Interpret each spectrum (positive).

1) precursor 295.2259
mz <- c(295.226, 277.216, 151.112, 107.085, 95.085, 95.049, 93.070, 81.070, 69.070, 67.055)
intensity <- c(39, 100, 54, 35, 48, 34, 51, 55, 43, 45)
Tentatively the lipid FA 18:3;O (C18H30O3, [M+H]+). Estimated probability 0.55. tR 398 s.
Peaks: m/z 67.055 C5H7+; m/z 69.070 C5H9+; m/z 81.070 C6H9+; m/z 93.070 C7H9+; m/z 95.049 C6H7O+; m/z 95.085 C7H11+; m/z 107.085 C8H11+; m/z 151.112 C10H15O+; m/z 277.216 C18H29O2+ loss of H2O; m/z 295.226 precursor

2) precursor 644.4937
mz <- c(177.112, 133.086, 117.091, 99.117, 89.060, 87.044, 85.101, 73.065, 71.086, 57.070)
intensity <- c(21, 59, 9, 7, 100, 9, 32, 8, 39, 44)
[M+NH4]+ of C32H66O11; a weak lead is CCCCCCCCCCCCOCCOCCOCCOCCOCCOCCOCCOCCOCCOCCO or something close to it. Estimated probability 0.54. tR 399 s.
Peaks: m/z 57.070 C4H9+; m/z 71.086 C5H11+; m/z 73.065 C4H9O+; m/z 85.101 C6H13+; m/z 87.044 C4H7O2+; m/z 89.060 C4H9O2+; m/z 99.117 C7H15+; m/z 117.091 C6H13O2+; m/z 133.086 C6H13O3+; m/z 177.112 C8H17O4+
Possible structures for C32H66O11 [M+NH4]+ (probability): CCCCCCCCCCCCOCCOCCOCCOCCOCCOCCOCCOCCOCCOCCO 0.54; something else 0.46

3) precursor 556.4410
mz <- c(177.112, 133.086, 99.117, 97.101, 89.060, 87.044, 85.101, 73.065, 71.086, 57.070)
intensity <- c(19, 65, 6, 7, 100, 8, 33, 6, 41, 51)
Likely Octaethylene glycol monododecyl ether, CCCCCCCCCCCCOCCOCCOCCOCCOCCOCCOCCOCCO or a close isomer (C28H58O9, [M+NH4]+). Likely class: Organooxygen compounds. Estimated probability 0.74. tR 401 s.
Peaks: m/z 57.070 C4H9+; m/z 71.086 C5H11+; m/z 73.065 C4H9O+; m/z 85.101 C6H13+; m/z 87.044 C4H7O2+; m/z 89.060 C4H9O2+; m/z 97.101 C7H13+; m/z 99.117 C7H15+; m/z 133.086 C6H13O3+; m/z 177.112 C8H17O4+
Possible structures for C28H58O9 [M+NH4]+ (probability): Octaethylene glycol monododecyl ether, CCCCCCCCCCCCOCCOCCOCCOCCOCCOCCOCCOCCO 0.74; something else 0.26

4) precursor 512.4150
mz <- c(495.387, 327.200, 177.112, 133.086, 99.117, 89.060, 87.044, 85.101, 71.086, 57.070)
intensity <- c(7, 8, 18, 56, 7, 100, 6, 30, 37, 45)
[M+NH4]+ of C26H54O8; a weak lead is Dodecylheptaglycol, CCCCCCCCCCCCOCCOCCOCCOCCOCCOCCOCCO or something close to it. Estimated probability 0.54. tR 401 s.
Peaks: m/z 57.070 C4H9+; m/z 71.086 C5H11+; m/z 85.101 C6H13+; m/z 87.044 C4H7O2+; m/z 89.060 C4H9O2+; m/z 99.117 C7H15+; m/z 133.086 C6H13O3+; m/z 177.112 C8H17O4+; m/z 327.200 C14H31O8+; m/z 495.387 C26H55O8+ loss of NH3
Possible structures for C26H54O8 [M+NH4]+ (probability): Dodecylheptaglycol, CCCCCCCCCCCCOCCOCCOCCOCCOCCOCCOCCO 0.54; something else 0.46

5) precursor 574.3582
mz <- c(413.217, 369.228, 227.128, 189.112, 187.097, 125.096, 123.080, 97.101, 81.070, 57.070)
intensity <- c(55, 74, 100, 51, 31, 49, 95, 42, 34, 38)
Tentative composition C29H52NO10+. tR 403 s.
Peaks: m/z 57.070 C4H9+; m/z 81.070 C6H9+; m/z 97.101 C7H13+; m/z 123.080 C8H11O+; m/z 125.096 C8H13O+; m/z 187.097 C9H15O4+; m/z 189.112 C9H17O4+; m/z 227.128 C12H19O4+; m/z 369.228 C20H33O6+; m/z 413.217 C21H33O8+

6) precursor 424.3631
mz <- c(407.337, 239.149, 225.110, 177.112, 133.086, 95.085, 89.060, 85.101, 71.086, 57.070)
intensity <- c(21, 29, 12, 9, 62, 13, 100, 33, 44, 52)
[M+NH4]+ of C22H46O6; a weak lead is Laureth-5, CCCCCCCCCCCCOCCOCCOCCOCCOCCO or something close to it. Likely class: Organooxygen compounds. Estimated probability 0.68. tR 403 s.
Peaks: m/z 57.070 C4H9+; m/z 71.086 C5H11+; m/z 85.101 C6H13+; m/z 95.085 C7H11+; m/z 239.149 C10H23O6+; m/z 407.337 C22H47O6+ loss of NH3
Possible structures for C22H46O6 [M+NH4]+ (probability): Laureth-5, CCCCCCCCCCCCOCCOCCOCCOCCOCCO 0.68; CCCCCC(C)CCCCCOCCOCCOCCOCCOCCO 0.07; CCCCCCCCC(C)CCOCCOCCOCCOCCOCCO 0.06; CCCCCCC(C)CCCCOCCOCCOCCOCCOCCO 0.03; something else 0.16

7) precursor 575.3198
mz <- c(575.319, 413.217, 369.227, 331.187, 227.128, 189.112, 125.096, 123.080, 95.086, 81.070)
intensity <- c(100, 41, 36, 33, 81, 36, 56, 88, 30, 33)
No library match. No formula scored well. Small ions: 125.096 C8H13O+, 123.080 C8H11O+, 95.086 C7H11+, 81.070 C6H9+. tR 404 s.

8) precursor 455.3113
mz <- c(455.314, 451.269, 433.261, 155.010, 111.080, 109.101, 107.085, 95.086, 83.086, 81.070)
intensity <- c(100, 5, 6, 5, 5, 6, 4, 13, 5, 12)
Tentative composition C27H44NaO4+. Another ion of the same compound would help confirm this. Estimated probability 0.66. tR 404 s.
Peaks: m/z 81.070 C6H9+; m/z 83.086 C6H11+; m/z 95.086 C7H11+; m/z 107.085 C8H11+; m/z 109.101 C8H13+; m/z 111.080 C7H11O+; m/z 455.314 precursor

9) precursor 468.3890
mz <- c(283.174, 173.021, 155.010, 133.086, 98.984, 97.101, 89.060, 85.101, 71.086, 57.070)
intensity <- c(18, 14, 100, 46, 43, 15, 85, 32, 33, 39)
Likely formula C24H50O7 ([M+NH4]+, ion C24H54NO7+). Likely class: Organooxygen compounds. Estimated probability 0.81. tR 405 s.
Peaks: m/z 57.070 C4H9+; m/z 71.086 C5H11+; m/z 85.101 C6H13+; m/z 97.101 C7H13+; m/z 283.174 C12H27O7+
Possible structures for C24H50O7 [M+NH4]+ (probability): Hexaethylene glycol monododecyl ether, CCCCCCCCCCCCOCCOCCOCCOCCOCCOCCO 0.16; CCCCCCCC(CCCC)OCCOCCOCCOCCOCCOCCO 0.06; CCCCCCCCCCC(C)OCCOCCOCCOCCOCCOCCO (in silico) 0.05; something else 0.73

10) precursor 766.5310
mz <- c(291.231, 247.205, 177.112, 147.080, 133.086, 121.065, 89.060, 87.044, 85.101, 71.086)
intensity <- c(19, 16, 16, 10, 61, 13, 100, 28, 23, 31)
[M+NH4]+ of C39H72O13; a weak lead is CCCCCCCCCc1ccc(OCCOCCOCCOCCOCCOCCOCCOCCOCCOCCOCCOCCO)cc1 or something close to it. Likely class: Phenol ethers. Estimated probability 0.53. tR 407 s.
Peaks: m/z 71.086 C5H11+; m/z 85.101 C6H13+; m/z 87.044 C4H7O2+; m/z 89.060 C4H9O2+; m/z 121.065 C8H9O+; m/z 133.086 C6H13O3+; m/z 147.080 C10H11O+; m/z 177.112 C8H17O4+; m/z 247.205 C17H27O+; m/z 291.231 C19H31O2+
Possible structures for C39H72O13 [M+NH4]+ (probability): CCCCCCCCCc1ccc(OCCOCCOCCOCCOCCOCCOCCOCCOCCOCCOCCOCCO)cc1 0.34; CCCCCCC(C)(C)c1ccc(OCCOCCOCCOCCOCCOCCOCCOCCOCCOCCOCCOCCO)cc1 0.10; CCC(C)CCC(CC)c1ccc(OCCOCCOCCOCCOCCOCCOCCOCCOCCOCCOCCOCCO)cc1 0.06; CCCCC(CCCC)c1ccc(OCCOCCOCCOCCOCCOCCOCCOCCOCCOCCOCCOCCO)cc1 0.03; something else 0.47

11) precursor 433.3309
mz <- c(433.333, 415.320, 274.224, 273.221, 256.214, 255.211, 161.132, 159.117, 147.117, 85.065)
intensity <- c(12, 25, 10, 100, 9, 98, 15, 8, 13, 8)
[M+H]+ of C27H44O4; a weak lead is Barbourgenin, CC1C2C(CC3C4CCC5CC(O)CCC5(C)C4CCC32C)OC12CCC(CO)CO2 or something close to it. Estimated probability 0.50. tR 408 s.
Peaks: m/z 85.065 C5H9O+; m/z 147.117 C11H15+; m/z 159.117 C12H15+; m/z 161.132 C12H17+; m/z 255.211 C19H27+; m/z 273.221 C19H29O+; m/z 415.320 C27H43O3+ loss of H2O; m/z 433.333 precursor

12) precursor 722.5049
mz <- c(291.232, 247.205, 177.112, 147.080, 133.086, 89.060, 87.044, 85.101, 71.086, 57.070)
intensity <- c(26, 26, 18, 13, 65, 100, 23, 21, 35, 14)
[M+NH4]+ of C37H68O12; a weak lead is CCCCCCCCCc1ccc(OCCOCCOCCOCCOCCOCCOCCOCCOCCOCCOCCO)cc1 or something close to it. Estimated probability 0.53. tR 409 s.
Peaks: m/z 57.070 C4H9+; m/z 71.086 C5H11+; m/z 85.101 C6H13+; m/z 87.044 C4H7O2+; m/z 89.060 C4H9O2+; m/z 133.086 C6H13O3+; m/z 147.080 C10H11O+; m/z 177.112 C8H17O4+; m/z 247.205 C17H27O+; m/z 291.232 C19H31O2+
Possible structures for C37H68O12 [M+NH4]+ (probability): CCCCCCCCCc1ccc(OCCOCCOCCOCCOCCOCCOCCOCCOCCOCCOCCO)cc1 0.37; CCCCCCC(C)(C)c1ccc(OCCOCCOCCOCCOCCOCCOCCOCCOCCOCCOCCO)cc1 0.11; CCC(C)CCC(CC)c1ccc(OCCOCCOCCOCCOCCOCCOCCOCCOCCOCCOCCO)cc1 0.06; something else 0.46

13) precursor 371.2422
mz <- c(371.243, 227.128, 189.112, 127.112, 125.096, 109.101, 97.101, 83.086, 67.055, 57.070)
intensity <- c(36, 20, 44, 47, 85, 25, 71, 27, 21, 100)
Tentative composition C20H35O6+. Estimated probability 0.88. tR 409 s.
Peaks: m/z 57.070 C4H9+; m/z 67.055 C5H7+; m/z 83.086 C6H11+; m/z 97.101 C7H13+; m/z 109.101 C8H13+; m/z 125.096 C8H13O+; m/z 127.112 C8H15O+; m/z 189.112 C9H17O4+; m/z 227.128 C12H19O4+; m/z 371.243 precursor

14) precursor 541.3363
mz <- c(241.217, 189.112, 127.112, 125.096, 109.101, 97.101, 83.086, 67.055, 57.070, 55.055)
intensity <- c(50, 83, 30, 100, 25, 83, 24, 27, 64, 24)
Tentative composition C29H49O9+. Estimated probability 0.59. tR 410 s.
Peaks: m/z 55.055 C4H7+; m/z 57.070 C4H9+; m/z 67.055 C5H7+; m/z 83.086 C6H11+; m/z 97.101 C7H13+; m/z 109.101 C8H13+; m/z 125.096 C8H13O+; m/z 127.112 C8H15O+; m/z 189.112 C9H17O4+; m/z 241.217 C15H29O2+

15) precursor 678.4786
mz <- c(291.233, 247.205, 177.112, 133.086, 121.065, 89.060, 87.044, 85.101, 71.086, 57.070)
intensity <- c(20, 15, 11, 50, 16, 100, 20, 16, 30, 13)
[M+NH4]+ of C35H64O11; a weak lead is CC(C)CCCCCCc1ccc(OCCOCCOCCOCCOCCOCCOCCOCCOCCOCCO)cc1 or something close to it. Estimated probability 0.52. tR 410 s.
Peaks: m/z 57.070 C4H9+; m/z 71.086 C5H11+; m/z 85.101 C6H13+; m/z 87.044 C4H7O2+; m/z 89.060 C4H9O2+; m/z 121.065 C8H9O+; m/z 133.086 C6H13O3+; m/z 177.112 C8H17O4+; m/z 247.205 C17H27O+; m/z 291.233 C19H31O2+
Possible structures for C35H64O11 [M+NH4]+ (probability): CCCCCCCCCc1ccc(OCCOCCOCCOCCOCCOCCOCCOCCOCCOCCO)cc1 0.29; CCCCCCC(C)(C)c1ccc(OCCOCCOCCOCCOCCOCCOCCOCCOCCOCCO)cc1 0.14; CC(C)C(C)CC(C)(C)c1ccc(OCCOCCOCCOCCOCCOCCOCCOCCOCCOCCO)cc1 0.06; CC(C)CCCCCCc1ccc(OCCOCCOCCOCCOCCOCCOCCOCCOCCOCCO)cc1 0.03; something else 0.48

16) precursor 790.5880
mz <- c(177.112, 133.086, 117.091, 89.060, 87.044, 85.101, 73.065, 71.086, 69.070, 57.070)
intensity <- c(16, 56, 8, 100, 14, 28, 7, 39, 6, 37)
Likely formula C39H80O14 ([M+NH4]+, ion C39H84NO14+). Estimated probability 0.90. tR 411 s.
Peaks: m/z 57.070 C4H9+; m/z 69.070 C5H9+; m/z 71.086 C5H11+; m/z 73.065 C4H9O+; m/z 85.101 C6H13+; m/z 87.044 C4H7O2+; m/z 89.060 C4H9O2+; m/z 117.091 C6H13O2+; m/z 133.086 C6H13O3+; m/z 177.112 C8H17O4+
Possible structures for C39H80O14 [M+NH4]+ (probability): CCCCCCCCCCCCCOCCOCCOCCOCCOCCOCCOCCOCCOCCOCCOCCOCCOCCO 0.26; CC(C)CCCCCCCCCCOCCOCCOCCOCCOCCOCCOCCOCCOCCOCCOCCOCCOCCO 0.05; something else 0.69

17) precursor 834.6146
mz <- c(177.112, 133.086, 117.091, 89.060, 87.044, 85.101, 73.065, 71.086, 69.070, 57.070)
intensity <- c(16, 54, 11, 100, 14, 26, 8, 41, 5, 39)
Likely formula C41H84O15 ([M+NH4]+, ion C41H88NO15+). Likely class: Organooxygen compounds. Estimated probability 0.83. tR 412 s.
Peaks: m/z 57.070 C4H9+; m/z 69.070 C5H9+; m/z 71.086 C5H11+; m/z 73.065 C4H9O+; m/z 85.101 C6H13+; m/z 87.044 C4H7O2+; m/z 89.060 C4H9O2+; m/z 117.091 C6H13O2+; m/z 133.086 C6H13O3+; m/z 177.112 C8H17O4+
Possible structures for C41H84O15 [M+NH4]+ (probability): CCCCCCCCCCCCCOCCOCCOCCOCCOCCOCCOCCOCCOCCOCCOCCOCCOCCOCCO 0.28; CC(C)CCCCCCCCCCOCCOCCOCCOCCOCCOCCOCCOCCOCCOCCOCCOCCOCCOCCO 0.06; something else 0.66

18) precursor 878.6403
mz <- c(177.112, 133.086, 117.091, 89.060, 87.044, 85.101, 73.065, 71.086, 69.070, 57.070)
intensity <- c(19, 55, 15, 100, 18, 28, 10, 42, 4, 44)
[M+NH4]+ of C43H88O16; a weak lead is CCCCCCCCCCCCCOCCOCCOCCOCCOCCOCCOCCOCCOCCOCCOCCOCCOCCOCCOCCO or something close to it. Estimated probability 0.51. tR 414 s.
Peaks: m/z 57.070 C4H9+; m/z 71.086 C5H11+; m/z 73.065 C4H9O+; m/z 85.101 C6H13+; m/z 87.044 C4H7O2+; m/z 89.060 C4H9O2+; m/z 117.091 C6H13O2+; m/z 133.086 C6H13O3+; m/z 177.112 C8H17O4+
Possible structures for C43H88O16 [M+NH4]+ (probability): CCCCCCCCCCCCCOCCOCCOCCOCCOCCOCCOCCOCCOCCOCCOCCOCCOCCOCCOCCO 0.28; CC(C)CCCCCCCCCCOCCOCCOCCOCCOCCOCCOCCOCCOCCOCCOCCOCCOCCOCCOCCO 0.07; something else 0.65

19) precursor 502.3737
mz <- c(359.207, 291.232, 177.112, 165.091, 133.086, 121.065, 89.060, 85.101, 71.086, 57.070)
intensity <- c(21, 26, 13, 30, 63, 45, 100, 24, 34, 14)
[M+NH4]+ of C27H48O7; a weak lead is CCCCCCCCCc1ccc(OCCOCCOCCOCCOCCOCCO)cc1 or something close to it. Estimated probability 0.51. tR 415 s.
Peaks: m/z 57.070 C4H9+; m/z 71.086 C5H11+; m/z 85.101 C6H13+; m/z 121.065 C8H9O+; m/z 165.091 C10H13O2+; m/z 359.207 C18H31O7+
Possible structures for C27H48O7 [M+NH4]+ (probability): CCCCCCC(C)(C)c1ccc(OCCOCCOCCOCCOCCOCCO)cc1 0.21; CCCCCCCCCc1ccc(OCCOCCOCCOCCOCCOCCO)cc1 0.14; something else 0.65

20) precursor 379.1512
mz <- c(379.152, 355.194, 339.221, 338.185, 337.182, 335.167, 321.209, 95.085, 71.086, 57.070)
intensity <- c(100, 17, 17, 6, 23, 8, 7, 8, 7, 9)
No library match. No formula scored well. Small ions: 95.085 C7H11+, 71.086 C5H11+, 57.070 C4H9+. tR 415 s.

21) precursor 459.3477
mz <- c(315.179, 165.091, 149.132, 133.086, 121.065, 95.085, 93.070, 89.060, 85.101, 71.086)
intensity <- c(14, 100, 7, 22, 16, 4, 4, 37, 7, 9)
Likely formula C29H46O4 ([M+H]+, ion C29H47O4+). Estimated probability 0.81. tR 416 s.
Peaks: m/z 71.086 C5H11+; m/z 85.101 C6H13+; m/z 93.070 C7H9+; m/z 121.065 C8H9O+; m/z 149.132 C11H17+; m/z 165.091 C10H13O2+

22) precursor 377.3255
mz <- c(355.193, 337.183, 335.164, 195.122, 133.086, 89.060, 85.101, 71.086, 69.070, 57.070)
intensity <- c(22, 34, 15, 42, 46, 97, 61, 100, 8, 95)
[M+H]+ of C21H44O5; a weak lead is 2-[2-[2-(2-tridecoxyethoxy)ethoxy]ethoxy]ethanol, CCCCCCCCCCCCCOCCOCCOCCOCCO or something close to it. Estimated probability 0.57. tR 419 s.
Peaks: m/z 57.070 C4H9+; m/z 69.070 C5H9+; m/z 71.086 C5H11+; m/z 85.101 C6H13+; m/z 195.122 C8H19O5+
Possible structures for C21H44O5 [M+H]+ (probability): 2-[2-[2-(2-tridecoxyethoxy)ethoxy]ethoxy]ethanol, CCCCCCCCCCCCCOCCOCCOCCOCCO 0.57; something else 0.43

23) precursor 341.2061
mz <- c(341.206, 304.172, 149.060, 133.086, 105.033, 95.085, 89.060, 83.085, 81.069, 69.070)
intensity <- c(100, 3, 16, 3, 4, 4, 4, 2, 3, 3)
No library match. No formula scored well. Small ions: 133.086 C6H13O3+, 95.085 C7H11+, 89.060 C4H9O2+, 83.085 C6H11+, 81.069 C6H9+, 69.070 C5H9+. Possible markers: 133.086 (polyethylene glycol unit), 89.060 (polyethylene glycol unit). tR 420 s.

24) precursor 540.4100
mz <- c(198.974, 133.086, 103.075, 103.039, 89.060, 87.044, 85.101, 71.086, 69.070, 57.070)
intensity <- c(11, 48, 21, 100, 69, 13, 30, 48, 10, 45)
[M+NH4]+ of C27H54O9; a weak lead is CCCCCCCCCCCCCOCCOCCOCCOCCOCCOCCOCC(=O)O or something close to it. Estimated probability 0.65. tR 422 s.
Peaks: m/z 57.070 C4H9+; m/z 69.070 C5H9+; m/z 71.086 C5H11+; m/z 85.101 C6H13+; m/z 87.044 C4H7O2+; m/z 89.060 C4H9O2+; m/z 103.039 C4H7O3+; m/z 103.075 C5H11O2+; m/z 133.086 C6H13O3+
Possible structures for C27H54O9 [M+NH4]+ (probability): CCCCCCCCCCCCCOCCOCCOCCOCCOCCOCCOCC(=O)O 0.65; something else 0.35

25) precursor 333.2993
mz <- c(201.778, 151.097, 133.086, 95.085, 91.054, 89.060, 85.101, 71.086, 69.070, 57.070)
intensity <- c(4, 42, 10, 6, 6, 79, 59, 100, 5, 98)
[M+H]+ of C19H40O4; a weak lead is 2-[2-(2-tridecoxyethoxy)ethoxy]ethanol, CCCCCCCCCCCCCOCCOCCOCCO or something close to it. Estimated probability 0.64. tR 424 s.
Peaks: m/z 57.070 C4H9+; m/z 69.070 C5H9+; m/z 71.086 C5H11+; m/z 85.101 C6H13+; m/z 91.054 C7H7+; m/z 95.085 C7H11+; m/z 151.097 C6H15O4+
Possible structures for C19H40O4 [M+H]+ (probability): 2-[2-(2-tridecoxyethoxy)ethoxy]ethanol, CCCCCCCCCCCCCOCCOCCOCCO 0.64; 2-[2-[2-(11-methyldodecoxy)ethoxy]ethoxy]ethanol, CC(C)CCCCCCCCCCOCCOCCOCCO 0.04; something else 0.32

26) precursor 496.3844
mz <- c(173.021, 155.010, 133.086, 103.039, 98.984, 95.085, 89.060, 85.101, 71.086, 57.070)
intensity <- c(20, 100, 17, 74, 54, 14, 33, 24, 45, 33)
Likely formula C25H50O8 ([M+NH4]+, ion C25H54NO8+). Estimated probability 0.81. tR 427 s.
Peaks: m/z 57.070 C4H9+; m/z 71.086 C5H11+; m/z 85.101 C6H13+; m/z 89.060 C4H9O2+; m/z 95.085 C7H11+; m/z 103.039 C4H7O3+; m/z 133.086 C6H13O3+
Possible structures for C25H50O8 [M+NH4]+ (probability): CCCCCCCCCCCCCOCCOCCOCCOCCOCCOCC(=O)O 0.11; CCCCCCCCCCCCCOC(=O)COCCOCCOCCOCCOCCO (in silico) 0.07; something else 0.82

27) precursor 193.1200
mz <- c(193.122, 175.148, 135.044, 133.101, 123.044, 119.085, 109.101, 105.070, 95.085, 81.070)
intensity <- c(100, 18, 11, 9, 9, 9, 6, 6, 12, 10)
The ion is C12H17O2+. Estimated probability 0.92. tR 430 s.
Peaks: m/z 81.070 C6H9+; m/z 95.085 C7H11+ loss of C5H6O2; m/z 105.070 C8H9+ loss of C4H8O2; m/z 109.101 C8H13+ loss of C4H4O2; m/z 119.085 C9H11+ loss of C3H6O2; m/z 123.044 C7H7O2+ loss of C5H10; m/z 133.101 C10H13+ loss of C2H4O2; m/z 135.044 C8H7O2+ loss of C4H10; m/z 193.122 precursor

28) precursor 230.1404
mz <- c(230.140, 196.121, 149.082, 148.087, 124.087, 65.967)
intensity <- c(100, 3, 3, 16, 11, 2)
The ion is C12H16N5+. A better scan would help confirm this. Estimated probability 0.92. tR 431 s.
Peaks: m/z 124.087 C6H10N3+; m/z 148.087 C8H10N3+ loss of C4H6N2; m/z 149.082 C7H9N4+ loss of C5H7N; m/z 230.140 precursor

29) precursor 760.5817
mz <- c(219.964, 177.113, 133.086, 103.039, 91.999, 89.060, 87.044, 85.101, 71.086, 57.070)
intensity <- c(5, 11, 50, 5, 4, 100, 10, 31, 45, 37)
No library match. No formula scored well. Small ions: 133.086 C6H13O3+, 103.039 C4H7O3+, 89.060 C4H9O2+, 87.044 C4H7O2+, 85.101 C6H13+, 71.086 C5H11+, 57.070 C4H9+. Possible markers: 133.086 (polyethylene glycol unit), 89.060 (polyethylene glycol unit). tR 432 s.

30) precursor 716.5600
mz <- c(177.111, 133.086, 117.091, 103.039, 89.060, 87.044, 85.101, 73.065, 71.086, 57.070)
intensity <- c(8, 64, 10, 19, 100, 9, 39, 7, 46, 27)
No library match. No formula scored well. Small ions: 133.086 C6H13O3+, 117.091 C6H13O2+, 103.039 C4H7O3+, 89.060 C4H9O2+, 87.044 C4H7O2+, 85.101 C6H13+, 73.065 C4H9O+, 71.086 C5H11+, 57.070 C4H9+. Possible markers: 133.086 (polyethylene glycol unit), 89.060 (polyethylene glycol unit). tR 432 s.

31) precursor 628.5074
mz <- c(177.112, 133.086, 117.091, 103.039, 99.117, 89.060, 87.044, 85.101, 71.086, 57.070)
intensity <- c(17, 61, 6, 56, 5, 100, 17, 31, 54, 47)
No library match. No formula scored well. Small ions: 133.086 C6H13O3+, 117.091 C6H13O2+, 103.039 C4H7O3+, 99.117 C7H15+, 89.060 C4H9O2+, 87.044 C4H7O2+, 85.101 C6H13+, 71.086 C5H11+, 57.070 C4H9+. Possible markers: 133.086 (polyethylene glycol unit), 89.060 (polyethylene glycol unit). tR 432 s.

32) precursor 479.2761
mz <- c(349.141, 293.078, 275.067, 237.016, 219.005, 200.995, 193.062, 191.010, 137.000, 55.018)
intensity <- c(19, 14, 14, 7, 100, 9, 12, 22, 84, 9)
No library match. Tentative formulas, best first: C23H44O8P+ 0.69. If right, neutral C23H43O8P, [M+H]+. Under C23H44O8P+: assigned ions: 349.141 C15H26O7P+, 293.078 C11H18O7P+, 237.016 C7H10O7P+, 219.005 C7H8O6P+, 200.995 C7H6O5P+, 193.062 C7H14O4P+, 191.010 C6H8O5P+, 137.000 C3H6O4P+, 55.018 C3H3O+. tR 432 s.

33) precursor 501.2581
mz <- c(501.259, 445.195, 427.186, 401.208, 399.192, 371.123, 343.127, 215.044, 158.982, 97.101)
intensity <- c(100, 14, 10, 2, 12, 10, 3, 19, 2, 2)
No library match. Tentative formulas, best first: C23H43NaO8P+ 0.41. Precursor loses C4H8 to 445.195. Small ions: 97.101 C7H13+. tR 433 s.

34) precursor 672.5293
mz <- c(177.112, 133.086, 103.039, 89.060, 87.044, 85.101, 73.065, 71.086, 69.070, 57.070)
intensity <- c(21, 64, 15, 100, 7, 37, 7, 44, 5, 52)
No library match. No formula scored well. Small ions: 133.086 C6H13O3+, 103.039 C4H7O3+, 89.060 C4H9O2+, 87.044 C4H7O2+, 85.101 C6H13+, 73.065 C4H9O+, 71.086 C5H11+, 69.070 C5H9+, 57.070 C4H9+. Possible markers: 133.086 (polyethylene glycol unit), 89.060 (polyethylene glycol unit). tR 433 s.

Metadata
Sample origin: Homo sapiens
Mass spectrometer: Q Exactive
Extract: ethanol-water (9:1)
Time: visit 1
Material: stool
Method: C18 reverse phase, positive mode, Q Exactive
Treatment: sleep restriction/sleep loss
Project: ONR Primary - Stool
Keywords: metabolomics, GNPS, Humans, Sleep
MassIVE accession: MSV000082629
